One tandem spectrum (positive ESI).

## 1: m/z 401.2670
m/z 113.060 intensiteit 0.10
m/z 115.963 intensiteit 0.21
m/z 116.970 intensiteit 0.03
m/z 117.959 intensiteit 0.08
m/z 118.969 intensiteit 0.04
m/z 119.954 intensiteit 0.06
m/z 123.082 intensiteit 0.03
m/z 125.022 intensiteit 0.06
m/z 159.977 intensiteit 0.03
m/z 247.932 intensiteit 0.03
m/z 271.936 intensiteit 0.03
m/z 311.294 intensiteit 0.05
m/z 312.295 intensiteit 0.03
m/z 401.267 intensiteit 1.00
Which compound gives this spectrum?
Ion formula probably C23H38NaO4+. A better scan would help confirm this. Observed at 6.4 min.
